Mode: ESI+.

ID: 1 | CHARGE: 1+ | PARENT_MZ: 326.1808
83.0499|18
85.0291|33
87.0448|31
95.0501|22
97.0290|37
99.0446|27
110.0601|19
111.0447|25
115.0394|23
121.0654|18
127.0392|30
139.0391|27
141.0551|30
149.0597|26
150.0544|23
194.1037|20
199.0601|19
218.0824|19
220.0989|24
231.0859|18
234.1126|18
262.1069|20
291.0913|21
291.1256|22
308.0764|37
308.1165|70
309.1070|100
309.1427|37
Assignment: Ion formula probably C13H28NO8+. Another ion of the same compound would help confirm this. Eluted at 97 s.

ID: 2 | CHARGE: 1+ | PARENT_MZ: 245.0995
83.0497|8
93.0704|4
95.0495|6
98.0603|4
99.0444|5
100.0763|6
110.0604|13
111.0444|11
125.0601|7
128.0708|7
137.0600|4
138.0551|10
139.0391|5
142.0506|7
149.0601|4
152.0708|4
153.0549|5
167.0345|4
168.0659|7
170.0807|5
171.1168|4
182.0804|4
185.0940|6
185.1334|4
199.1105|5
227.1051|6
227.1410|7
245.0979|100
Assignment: Fragments with one fitting formula: 168.0659 C8H10NO3+, 138.0551 C7H8NO2+, 128.0708 C6H10NO2+, 110.0604 C6H8NO+, 83.0497 C5H7O+. Eluted at 98 s.

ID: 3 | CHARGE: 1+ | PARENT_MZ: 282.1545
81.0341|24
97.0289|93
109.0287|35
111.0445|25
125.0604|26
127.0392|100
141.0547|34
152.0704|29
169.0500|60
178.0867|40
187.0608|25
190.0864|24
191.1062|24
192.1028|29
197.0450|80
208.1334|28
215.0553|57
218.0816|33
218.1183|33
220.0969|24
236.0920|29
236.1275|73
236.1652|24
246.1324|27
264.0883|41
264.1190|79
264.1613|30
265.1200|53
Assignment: Ion formula probably C11H24NO7+. A better scan would help confirm this. Eluted at 99 s.

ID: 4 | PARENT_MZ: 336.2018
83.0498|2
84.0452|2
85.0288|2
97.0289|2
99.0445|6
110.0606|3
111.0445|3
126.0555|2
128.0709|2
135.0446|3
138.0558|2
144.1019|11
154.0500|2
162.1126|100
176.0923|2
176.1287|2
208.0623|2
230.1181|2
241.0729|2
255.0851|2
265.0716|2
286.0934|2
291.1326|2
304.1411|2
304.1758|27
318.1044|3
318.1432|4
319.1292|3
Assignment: Ion C15H30NO7+, likely [M+H]+ of C15H29NO7; structure open. Eluted at 101 s.

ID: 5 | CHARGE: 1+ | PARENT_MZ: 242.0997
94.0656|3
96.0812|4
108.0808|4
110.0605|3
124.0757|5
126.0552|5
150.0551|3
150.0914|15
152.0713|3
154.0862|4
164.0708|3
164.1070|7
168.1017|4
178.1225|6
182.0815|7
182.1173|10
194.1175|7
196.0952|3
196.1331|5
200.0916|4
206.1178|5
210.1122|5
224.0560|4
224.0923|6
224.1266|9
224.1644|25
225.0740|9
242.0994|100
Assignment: Ion formula probably C9H17NNaO5+. Another ion of the same compound would help confirm this. Eluted at 102 s.

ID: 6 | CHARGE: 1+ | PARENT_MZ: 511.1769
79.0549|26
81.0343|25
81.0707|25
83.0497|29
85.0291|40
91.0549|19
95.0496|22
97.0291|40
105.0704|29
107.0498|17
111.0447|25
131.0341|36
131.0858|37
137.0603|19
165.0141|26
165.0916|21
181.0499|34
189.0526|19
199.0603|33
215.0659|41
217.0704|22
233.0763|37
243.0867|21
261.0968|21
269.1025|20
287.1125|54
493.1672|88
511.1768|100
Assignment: Losses from the precursor: H2O to 493.1672. Fragments with one fitting formula: 131.0858 C10H11+, 105.0704 C8H9+, 97.0291 C5H5O2+, 85.0291 C4H5O2+, 83.0497 C5H7O+. Eluted at 103 s.

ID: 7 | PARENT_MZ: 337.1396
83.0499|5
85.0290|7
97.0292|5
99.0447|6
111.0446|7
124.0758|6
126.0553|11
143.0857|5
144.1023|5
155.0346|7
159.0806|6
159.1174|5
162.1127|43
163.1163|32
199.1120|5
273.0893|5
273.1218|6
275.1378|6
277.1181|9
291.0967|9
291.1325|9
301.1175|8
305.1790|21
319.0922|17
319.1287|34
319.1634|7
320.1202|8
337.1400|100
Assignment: Ion formula probably C16H21N2O6+. Eluted at 105 s.

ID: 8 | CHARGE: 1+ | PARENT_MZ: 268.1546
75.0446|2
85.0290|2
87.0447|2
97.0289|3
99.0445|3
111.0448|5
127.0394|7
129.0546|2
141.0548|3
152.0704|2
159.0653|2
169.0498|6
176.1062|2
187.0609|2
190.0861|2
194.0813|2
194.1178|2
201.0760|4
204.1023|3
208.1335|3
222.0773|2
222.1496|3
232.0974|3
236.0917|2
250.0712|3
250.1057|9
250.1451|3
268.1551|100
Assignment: Ion formula C14H22NO4+; adduct and structure open. Eluted at 107 s.

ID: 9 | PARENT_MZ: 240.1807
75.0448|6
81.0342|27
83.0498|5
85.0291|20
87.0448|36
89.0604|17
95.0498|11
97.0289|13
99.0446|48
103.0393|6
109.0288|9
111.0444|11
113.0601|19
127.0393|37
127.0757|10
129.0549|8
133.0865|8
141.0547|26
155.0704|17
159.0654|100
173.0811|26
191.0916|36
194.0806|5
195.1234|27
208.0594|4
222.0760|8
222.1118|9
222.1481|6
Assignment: Ion formula C10H26NO5+; adduct and structure open. A better scan would help confirm this. Eluted at 109 s.

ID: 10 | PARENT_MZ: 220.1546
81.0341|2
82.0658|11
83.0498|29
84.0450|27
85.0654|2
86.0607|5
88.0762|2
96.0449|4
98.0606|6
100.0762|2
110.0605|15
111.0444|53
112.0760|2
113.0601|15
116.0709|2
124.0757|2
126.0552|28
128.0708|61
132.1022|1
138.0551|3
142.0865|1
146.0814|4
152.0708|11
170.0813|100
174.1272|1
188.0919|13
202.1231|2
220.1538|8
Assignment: Ion C10H22NO4+, likely [M+H]+ of C10H21NO4; structure open. Much of the strong signal is not assigned to this ion. Eluted at 109 s.

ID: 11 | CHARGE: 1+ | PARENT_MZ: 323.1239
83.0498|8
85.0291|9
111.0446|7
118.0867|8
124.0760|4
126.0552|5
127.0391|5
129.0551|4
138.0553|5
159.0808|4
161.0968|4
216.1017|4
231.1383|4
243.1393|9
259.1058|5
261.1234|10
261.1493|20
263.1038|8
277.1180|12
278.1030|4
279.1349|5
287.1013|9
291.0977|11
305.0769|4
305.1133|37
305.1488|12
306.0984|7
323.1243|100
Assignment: Ion C15H19N2O6+, likely [M+H]+ of C15H18N2O6; structure open. Eluted at 110 s.

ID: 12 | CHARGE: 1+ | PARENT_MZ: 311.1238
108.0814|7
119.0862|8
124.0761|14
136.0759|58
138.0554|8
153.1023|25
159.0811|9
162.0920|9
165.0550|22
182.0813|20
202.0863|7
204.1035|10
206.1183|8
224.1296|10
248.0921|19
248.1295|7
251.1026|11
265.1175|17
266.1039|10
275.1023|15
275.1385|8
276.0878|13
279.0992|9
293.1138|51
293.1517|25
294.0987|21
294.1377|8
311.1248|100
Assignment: Ion C14H19N2O6+, likely [M+H]+ of C14H18N2O6; structure open. Eluted at 112 s.

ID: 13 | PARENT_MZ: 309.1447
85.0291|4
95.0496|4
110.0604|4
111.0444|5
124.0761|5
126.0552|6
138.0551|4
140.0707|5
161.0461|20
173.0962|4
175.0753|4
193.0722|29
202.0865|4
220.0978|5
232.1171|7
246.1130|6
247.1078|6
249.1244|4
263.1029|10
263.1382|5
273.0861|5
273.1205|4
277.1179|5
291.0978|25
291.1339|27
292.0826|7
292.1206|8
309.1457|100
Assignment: Ion formula C15H21N2O5+; adduct and structure open. A better scan would help confirm this. Eluted at 113 s.

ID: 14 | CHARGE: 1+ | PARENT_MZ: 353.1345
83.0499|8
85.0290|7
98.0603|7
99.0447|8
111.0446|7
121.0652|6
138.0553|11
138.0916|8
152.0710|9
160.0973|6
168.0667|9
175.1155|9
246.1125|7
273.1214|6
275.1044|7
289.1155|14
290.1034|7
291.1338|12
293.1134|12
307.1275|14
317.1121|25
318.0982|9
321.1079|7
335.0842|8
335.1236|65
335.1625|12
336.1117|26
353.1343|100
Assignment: Ion formula probably C16H21N2O7+. Eluted at 113 s.

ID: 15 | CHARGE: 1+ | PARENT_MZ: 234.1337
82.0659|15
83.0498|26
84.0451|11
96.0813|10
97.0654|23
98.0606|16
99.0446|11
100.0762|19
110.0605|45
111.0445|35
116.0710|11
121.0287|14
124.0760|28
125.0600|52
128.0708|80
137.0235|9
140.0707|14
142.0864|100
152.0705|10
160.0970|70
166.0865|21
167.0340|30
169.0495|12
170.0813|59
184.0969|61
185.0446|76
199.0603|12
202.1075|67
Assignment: Tentatively N-(4-hydroxy-2,5-dimethoxy-6-methyloxan-3-yl)acetamide, COC1OC(C)C(OC)C(O)C1NC(C)=O or a related isomer (C10H19NO5, [M+H]+). Likely class: Organooxygen compounds. Eluted at 116 s.

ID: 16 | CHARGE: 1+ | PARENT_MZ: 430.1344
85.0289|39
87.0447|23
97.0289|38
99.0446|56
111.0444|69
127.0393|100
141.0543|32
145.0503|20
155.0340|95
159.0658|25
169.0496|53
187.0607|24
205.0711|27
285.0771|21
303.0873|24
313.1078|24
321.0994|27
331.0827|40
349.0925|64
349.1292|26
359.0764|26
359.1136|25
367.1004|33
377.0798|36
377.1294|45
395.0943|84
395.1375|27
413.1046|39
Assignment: Ion formula probably C18H24NO11+. Eluted at 121 s.

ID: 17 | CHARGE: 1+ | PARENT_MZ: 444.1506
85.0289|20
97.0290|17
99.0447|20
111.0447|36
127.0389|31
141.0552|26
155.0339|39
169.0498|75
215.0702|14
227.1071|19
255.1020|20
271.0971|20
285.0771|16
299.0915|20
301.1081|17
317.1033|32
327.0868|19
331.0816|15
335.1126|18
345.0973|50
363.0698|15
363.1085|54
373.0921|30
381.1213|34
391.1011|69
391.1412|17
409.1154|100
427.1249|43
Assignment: Ion C19H26NO11+, likely [M+NH4]+ of C19H22O11; structure open. Eluted at 130 s.

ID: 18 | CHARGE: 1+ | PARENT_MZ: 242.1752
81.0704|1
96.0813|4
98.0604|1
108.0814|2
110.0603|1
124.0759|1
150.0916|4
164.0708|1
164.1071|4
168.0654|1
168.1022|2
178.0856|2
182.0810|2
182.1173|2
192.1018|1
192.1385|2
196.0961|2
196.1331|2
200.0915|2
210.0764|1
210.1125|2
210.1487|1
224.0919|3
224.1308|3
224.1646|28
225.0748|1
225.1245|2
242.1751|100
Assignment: Ion C13H24NO3+, likely [M+H]+ of C13H23NO3; structure open. Eluted at 132 s.

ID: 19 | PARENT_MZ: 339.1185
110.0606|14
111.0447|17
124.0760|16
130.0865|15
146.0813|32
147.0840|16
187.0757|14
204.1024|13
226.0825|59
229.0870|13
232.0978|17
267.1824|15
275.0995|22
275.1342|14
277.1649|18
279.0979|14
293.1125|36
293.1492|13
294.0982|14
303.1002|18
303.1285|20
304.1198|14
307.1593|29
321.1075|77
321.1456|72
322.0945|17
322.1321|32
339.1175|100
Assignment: Ion formula C15H19N2O7+; adduct and structure open. A better scan would help confirm this. Eluted at 133 s.

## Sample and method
Source given for the study: environmental samples
MS platform: Q Exactive
Preparation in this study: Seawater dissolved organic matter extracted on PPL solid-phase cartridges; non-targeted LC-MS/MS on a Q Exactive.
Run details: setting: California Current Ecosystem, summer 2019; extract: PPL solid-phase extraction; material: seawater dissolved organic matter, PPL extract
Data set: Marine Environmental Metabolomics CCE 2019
